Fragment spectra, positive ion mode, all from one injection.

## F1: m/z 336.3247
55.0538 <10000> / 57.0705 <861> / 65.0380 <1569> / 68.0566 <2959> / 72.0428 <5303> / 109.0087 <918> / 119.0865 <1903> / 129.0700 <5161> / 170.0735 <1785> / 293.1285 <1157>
The ion is C22H42NO+. This scan alone may not settle the call. RT 477 s.

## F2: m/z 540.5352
55.0535 <2498> <C4H7+> / 57.0698 <10000> <C4H9+> / 69.0693 <787> <C5H9+> / 70.0635 <1594> / 71.0855 <2871> <C5H11+> / 88.0758 <2627> <C4H10NO+> / 102.0923 <2051> / 270.2434 <745> <C16H32NO2+> / 311.2885 <753> / 427.4042 <854>
The ion is C34H70NO3+. This scan alone may not settle the call. RT 477 s.

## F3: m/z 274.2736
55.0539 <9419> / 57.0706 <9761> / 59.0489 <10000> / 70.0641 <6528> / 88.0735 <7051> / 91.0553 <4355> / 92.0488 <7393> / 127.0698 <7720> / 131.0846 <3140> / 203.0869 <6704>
Likely formula C16H35NO2 ([M+H]+, ion C16H36NO2+). RT 477 s.

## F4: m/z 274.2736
55.0525 <3975> / 56.0502 <10000> / 57.0686 <4351> / 79.0536 <5098> <C6H7+> / 105.0681 <531> / 202.0761 <4565>
The ion is C16H36NO2+. Likely class: Fatty Acyls. This scan alone may not settle the call. RT 478 s.

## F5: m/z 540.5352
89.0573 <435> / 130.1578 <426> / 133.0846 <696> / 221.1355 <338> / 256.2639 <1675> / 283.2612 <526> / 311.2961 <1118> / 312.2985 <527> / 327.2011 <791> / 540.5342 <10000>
The ion is C34H70NO3+. RT 478 s.

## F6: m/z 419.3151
57.0694 <3049> <C4H9+> / 71.0852 <10000> <C5H11+> / 85.1012 <1637> <C6H13+> / 89.0593 <1135> / 116.0690 <1237> / 133.0852 <1658> / 149.0212 <2964> / 160.1180 <980> / 191.1440 <868> / 357.1661 <815>
Likely formula C26H42O4 ([M+H]+, ion C26H43O4+). Likely class: Benzene and substituted derivatives. This scan alone may not settle the call. RT 480 s.
Chance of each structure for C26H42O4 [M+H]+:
- 0.10 Diisononyl phthalate, CC(C)CCCCCCOC(=O)c1ccccc1C(=O)OCCCCCCC(C)C
- 0.04 Octyl decyl phthalate, CCCCCCCCCCOC(=O)c1ccccc1C(=O)OCCCCCCCC
- 0.03 Bis(3,5,5-trimethylhexyl) phthalate, CC(CCOC(=O)c1ccccc1C(=O)OCCC(C)CC(C)(C)C)CC(C)(C)C
- 0.03 CC(C)CCCCCCCCOC(=O)c1ccccc1C(=O)OCCCCC(C)C
- 0.80 something else

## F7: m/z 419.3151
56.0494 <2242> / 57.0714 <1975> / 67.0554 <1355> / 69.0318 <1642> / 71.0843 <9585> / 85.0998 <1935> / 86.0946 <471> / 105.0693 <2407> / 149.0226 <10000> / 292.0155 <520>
The ion is C26H43O4+. This scan alone may not settle the call. RT 480 s.

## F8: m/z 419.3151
65.0382 <8765> <C5H5+> / 93.0330 <5220> <C6H5O+> / 121.0287 <10000> <C7H5O2+> / 149.0246 <7852> / 149.1364 <835> / 181.0755 <5850> / 213.1522 <1641> / 256.8391 <1061>
The ion is C26H43O4+. Likely class: Benzene and substituted derivatives. This scan alone may not settle the call. RT 480 s.
Chance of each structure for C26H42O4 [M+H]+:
- 0.22 Maxacalcitol, C=C1C(=CC=C2CCCC3(C)C2CCC3C(C)OCCC(C)(C)O)CC(O)CC1O
- 0.08 Diisononyl phthalate, CC(C)CCCCCCOC(=O)c1ccccc1C(=O)OCCCCCCC(C)C
- 0.04 bis(4,6-dimethylheptyl) benzene-1,2-dicarboxylate, CC(C)CC(C)CCCOC(=O)c1ccccc1C(=O)OCCCC(C)CC(C)C
- 0.04 Octyl decyl phthalate, CCCCCCCCCCOC(=O)c1ccccc1C(=O)OCCCCCCCC
- 0.62 something else

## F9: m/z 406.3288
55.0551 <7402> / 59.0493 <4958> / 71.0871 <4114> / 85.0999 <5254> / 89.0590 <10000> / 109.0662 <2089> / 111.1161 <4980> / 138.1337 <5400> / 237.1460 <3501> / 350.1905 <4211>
By mass alone: 111.1161 C8H15+, 89.0590 C4H9O2+, 59.0493 C3H7O+. Possible markers: 89.0590 (polyethylene glycol unit). RT 481 s.

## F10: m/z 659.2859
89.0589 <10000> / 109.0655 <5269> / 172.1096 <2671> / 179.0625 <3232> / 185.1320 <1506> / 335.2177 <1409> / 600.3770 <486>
By mass alone: 109.0655 C7H9O+, 89.0589 C4H9O2+. Possible markers: 89.0589 (polyethylene glycol unit). RT 481 s.

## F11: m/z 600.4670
57.0697 <2225> <C4H9+> / 88.9773 <1721> / 89.0592 <10000> <C4H9O2+> / 182.0570 <1169> <C9H10O4+•> / 242.1553 <1152> / 283.2627 <1937> <C18H35O2+> / 300.2906 <1202> <C18H38NO2+> / 311.2961 <6533> / 312.2927 <3091> / 600.4743 <1910> <C30H66NO10+ (precursor)>
Likely Polidocanol, CCCCCCCCCCCCOCCOCCOCCOCCOCCOCCOCCOCCOCCO or a close isomer (C30H62O10, [M+NH4]+). Likely class: Organooxygen compounds. RT 481 s.
Chance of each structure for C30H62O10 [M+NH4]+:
- 0.87 Polidocanol, CCCCCCCCCCCCOCCOCCOCCOCCOCCOCCOCCOCCOCCO
- 0.03 CCCCCCCCOCCOCCOCCOCCOCCOCCOCCOCCOCCOCCCC
- 0.10 something else

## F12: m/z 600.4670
57.0695 <10000> <C4H9+> / 71.0850 <4529> <C5H11+> / 81.0693 <1445> <C6H9+> / 85.1013 <3850> <C6H13+> / 95.0841 <3713> / 121.0117 <1415> / 125.0981 <1874> / 221.1713 <3308> / 240.1708 <2866> / 499.3589 <1265>
Tentative composition C34H66NO5S+. RT 481 s.

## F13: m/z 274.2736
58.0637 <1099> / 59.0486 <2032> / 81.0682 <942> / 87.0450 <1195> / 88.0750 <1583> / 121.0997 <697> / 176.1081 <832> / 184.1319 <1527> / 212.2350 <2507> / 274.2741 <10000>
Tentative composition C16H36NO2+. RT 482 s.

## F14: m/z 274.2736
55.0546 <10000> <C4H7+> / 57.0693 <5098> <C4H9+> / 70.0640 <3765> / 81.0689 <3442> <C6H9+> / 84.0809 <3242> <C5H10N+> / 88.0761 <7256> <C4H10NO+> / 102.0906 <5737> <C5H12NO+> / 105.0717 <6206> / 127.0563 <4419> / 247.0770 <3047>
The ion is C16H36NO2+. RT 482 s.
Chance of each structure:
- 0.30 Palmitic acid, CCCCCCCCCCCCCCCC(=O)O as [M+NH4]+
- 0.23 Lauryldiethanolamine, CCCCCCCCCCCCN(CCO)CCO as [M+H]+
- 0.47 something else

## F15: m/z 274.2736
55.0539 <10000> <C4H7+> / 109.0662 <2056> / 128.0618 <2537> / 231.1052 <2356> / 244.0947 <2593>
The ion is C16H36NO2+. This scan alone may not settle the call. RT 482 s.

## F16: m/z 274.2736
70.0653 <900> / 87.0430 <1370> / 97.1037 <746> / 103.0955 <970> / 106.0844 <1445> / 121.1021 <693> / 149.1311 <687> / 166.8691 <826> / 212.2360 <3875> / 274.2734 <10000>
The ion is C16H36NO2+. RT 483 s.

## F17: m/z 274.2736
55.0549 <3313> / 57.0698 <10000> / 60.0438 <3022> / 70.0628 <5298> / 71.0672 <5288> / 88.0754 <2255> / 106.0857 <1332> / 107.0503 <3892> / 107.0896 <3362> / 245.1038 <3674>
The ion is C16H36NO2+. This scan alone may not settle the call. RT 483 s.

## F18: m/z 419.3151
57.0698 <3667> <C4H9+> / 71.0848 <2808> <C5H11+> / 81.0687 <656> / 85.1005 <4138> <C6H13+> / 107.0867 <1079> / 130.9637 <1282> / 133.0845 <745> / 149.0216 <10000> / 235.1698 <2073> <C15H23O2+> / 320.0525 <583>
Likely formula C26H42O4 ([M+H]+, ion C26H43O4+). Likely class: Benzene and substituted derivatives. This scan alone may not settle the call. RT 484 s.

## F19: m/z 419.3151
57.0704 <3760> <C4H9+> / 65.0384 <6895> <C5H5+> / 67.0529 <4062> / 80.0612 <3013> / 121.0279 <3228> <C7H5O2+> / 129.0673 <5122> / 149.0226 <10000> <C8H5O3+> / 150.0259 <5312> / 154.1358 <2981> / 188.1066 <3750>
Likely formula C26H42O4 ([M+H]+, ion C26H43O4+). Likely class: Benzene and substituted derivatives. RT 485 s.
Chance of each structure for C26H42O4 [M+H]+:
- 0.11 Diisononyl phthalate, CC(C)CCCCCCOC(=O)c1ccccc1C(=O)OCCCCCCC(C)C
- 0.05 Octyl decyl phthalate, CCCCCCCCCCOC(=O)c1ccccc1C(=O)OCCCCCCCC
- 0.03 Bis(3,5,5-trimethylhexyl) phthalate, CC(CCOC(=O)c1ccccc1C(=O)OCCC(C)CC(C)(C)C)CC(C)(C)C
- 0.81 something else

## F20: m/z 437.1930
64.9776 <6113> / 67.0532 <6646> <C5H7+> / 69.0707 <2478> <C5H9+> / 71.0860 <2949> <C5H11+> / 89.0596 <10000> / 91.0523 <6675> / 99.0067 <3345> <C4H3O3+> / 107.0849 <3701> <C8H11+> / 147.1028 <4500> / 275.8080 <2812>
Tentative composition C24H30NaO6+. This scan alone may not settle the call. RT 485 s.
Chance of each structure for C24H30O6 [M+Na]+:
- 0.26 Eplerenone, COC(=O)C1CC2=CC(=O)CCC2(C)C23OC2CC2(C)C(CCC24CCC(=O)O4)C13
- 0.74 something else

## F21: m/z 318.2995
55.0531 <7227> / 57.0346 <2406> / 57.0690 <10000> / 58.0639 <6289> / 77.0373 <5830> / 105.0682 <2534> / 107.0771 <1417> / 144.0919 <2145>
Tentative composition C18H40NO3+. RT 486 s.

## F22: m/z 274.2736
59.0485 <1006> <C3H7O+> / 71.0839 <812> / 85.1005 <1049> <C6H13+> / 87.0438 <1777> <C4H7O2+> / 88.0748 <1342> <C4H10NO+> / 106.0869 <3306> <C4H12NO2+> / 144.1025 <1416> / 149.0248 <834> / 212.2367 <3923> <C14H30N+> / 274.2741 <10000> <C16H36NO2+ (precursor)>
Likely formula C16H35NO2 ([M+H]+, ion C16H36NO2+). RT 486 s.
Chance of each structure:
- 0.24 Lauryldiethanolamine, CCCCCCCCCCCCN(CCO)CCO as [M+H]+
- 0.13 Palmitic acid, CCCCCCCCCCCCCCCC(=O)O as [M+NH4]+
- 0.63 something else

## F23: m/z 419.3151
57.0695 <5425> <C4H9+> / 65.0366 <1913> / 71.0862 <6001> <C5H11+> / 87.0424 <2163> / 89.0568 <2382> / 121.0312 <1144> / 149.0222 <10000> <C8H5O3+> / 193.1019 <1346> <C15H13+> / 301.8440 <670> / 305.1373 <637>
Tentatively Diisononyl phthalate, CC(C)CCCCCCOC(=O)c1ccccc1C(=O)OCCCCCCC(C)C or a related isomer (C26H42O4, [M+H]+). Likely class: Benzene and substituted derivatives. This scan alone may not settle the call. RT 488 s.
Chance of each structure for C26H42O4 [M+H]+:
- 0.34 Diisononyl phthalate, CC(C)CCCCCCOC(=O)c1ccccc1C(=O)OCCCCCCC(C)C
- 0.08 Bis(3,5,5-trimethylhexyl) phthalate, CC(CCOC(=O)c1ccccc1C(=O)OCCC(C)CC(C)(C)C)CC(C)(C)C
- 0.06 CC(C)CCCCCCCOC(=O)c1ccccc1C(=O)OCCCCCC(C)C
- 0.03 Dinonyl phthalate, CCCCCCCCCOC(=O)c1ccccc1C(=O)OCCCCCCCCC
- 0.03 bis(2,6-dimethylheptyl) benzene-1,2-dicarboxylate, CC(C)CCCC(C)COC(=O)c1ccccc1C(=O)OCC(C)CCCC(C)C
- 0.46 something else

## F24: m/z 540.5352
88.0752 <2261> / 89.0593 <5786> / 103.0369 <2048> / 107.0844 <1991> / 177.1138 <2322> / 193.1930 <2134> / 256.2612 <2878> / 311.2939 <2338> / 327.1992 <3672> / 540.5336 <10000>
Tentative composition C34H70NO3+. RT 488 s.

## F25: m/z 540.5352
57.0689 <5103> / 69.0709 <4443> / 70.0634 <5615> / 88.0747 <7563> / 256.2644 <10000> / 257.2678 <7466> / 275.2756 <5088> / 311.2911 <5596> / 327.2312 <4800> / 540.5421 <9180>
Not annotated. RT 488 s.

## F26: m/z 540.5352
55.0530 <1288> / 57.0697 <10000> <C4H9+> / 58.0739 <2795> / 70.0650 <1655> <C4H8N+> / 79.0541 <1591> <C6H7+> / 89.0591 <2231> / 133.0997 <2537> / 174.1271 <1454> / 256.2620 <1743> <C16H34NO+> / 311.2877 <1484>
Tentative composition C34H70NO3+. RT 488 s.

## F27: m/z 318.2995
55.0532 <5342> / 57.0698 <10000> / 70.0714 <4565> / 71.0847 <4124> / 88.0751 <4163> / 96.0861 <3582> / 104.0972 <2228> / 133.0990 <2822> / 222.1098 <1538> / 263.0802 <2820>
The ion is C18H40NO3+. RT 489 s.

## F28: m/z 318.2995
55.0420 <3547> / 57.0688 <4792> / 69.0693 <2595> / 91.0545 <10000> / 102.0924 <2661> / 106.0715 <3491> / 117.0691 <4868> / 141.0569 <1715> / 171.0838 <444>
Tentative composition C18H40NO3+. RT 489 s.

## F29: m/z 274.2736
57.0698 <2133> <C4H9+> / 62.0613 <514> / 87.0437 <601> <C4H7O2+> / 106.0855 <989> <C4H12NO2+> / 212.2368 <2421> <C14H30N+> / 231.1378 <673> / 246.1835 <530> / 256.2602 <1801> / 257.2695 <550> / 274.2722 <10000> <C16H36NO2+ (precursor)>
Likely formula C16H35NO2 ([M+H]+, ion C16H36NO2+). RT 490 s.
Chance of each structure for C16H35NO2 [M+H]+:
- 0.44 Lauryldiethanolamine, CCCCCCCCCCCCN(CCO)CCO
- 0.04 3-(tridecylamino)propane-1,2-diol, CCCCCCCCCCCCCNCC(O)CO
- 0.52 something else

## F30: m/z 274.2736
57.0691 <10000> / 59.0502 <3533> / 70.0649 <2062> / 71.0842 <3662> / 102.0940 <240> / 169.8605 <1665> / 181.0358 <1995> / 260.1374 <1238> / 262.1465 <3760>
Likely formula C16H35NO2 ([M+H]+, ion C16H36NO2+). RT 490 s.

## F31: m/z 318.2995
88.0750 <1604> <C4H10NO+> / 89.0566 <1410> / 135.0814 <1188> / 163.1487 <1766> <C12H19+> / 173.0772 <990> / 256.2627 <7773> <C16H34NO+> / 257.2645 <2705> / 270.2730 <1141> / 301.2854 <562> / 318.3020 <10000> <C18H40NO3+ (precursor)>
Tentative composition C18H40NO3+. RT 490 s.

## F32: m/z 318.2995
57.0714 <2184> / 58.0627 <5068> / 70.0659 <8511> <C4H8N+> / 79.0541 <5278> <C6H7+> / 88.0753 <10000> <C4H10NO+> / 93.0691 <2238> <C7H9+> / 95.0826 <3828> / 107.0477 <4072> / 108.0799 <2020> <C7H10N+> / 183.1117 <4304>
Likely formula C18H39NO3 ([M+H]+, ion C18H40NO3+). RT 491 s.

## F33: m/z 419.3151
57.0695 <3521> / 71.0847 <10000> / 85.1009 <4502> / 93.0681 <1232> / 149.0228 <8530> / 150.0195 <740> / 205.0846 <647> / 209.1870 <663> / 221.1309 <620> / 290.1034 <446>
By mass alone: 85.1009 C6H13+, 71.0847 C5H11+, 57.0695 C4H9+. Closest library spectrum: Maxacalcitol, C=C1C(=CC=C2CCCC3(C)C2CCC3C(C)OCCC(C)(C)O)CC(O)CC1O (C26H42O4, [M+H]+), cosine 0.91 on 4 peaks; too weak to name it. RT 491 s.

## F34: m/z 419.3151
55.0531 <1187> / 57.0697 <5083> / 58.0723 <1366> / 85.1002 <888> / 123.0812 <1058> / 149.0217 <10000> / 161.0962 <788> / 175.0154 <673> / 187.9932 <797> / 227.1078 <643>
Likely formula C26H42O4 ([M+H]+, ion C26H43O4+). Much of the strong signal is not assigned to this ion. RT 491 s.

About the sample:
Organism: Tunicata
Acquired on: 6545 Q-TOF LC/MS
Preparation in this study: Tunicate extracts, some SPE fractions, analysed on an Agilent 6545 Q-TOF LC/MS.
Material: tunicate
Method: Agilent 6545 Q-TOF LC/MS
Study: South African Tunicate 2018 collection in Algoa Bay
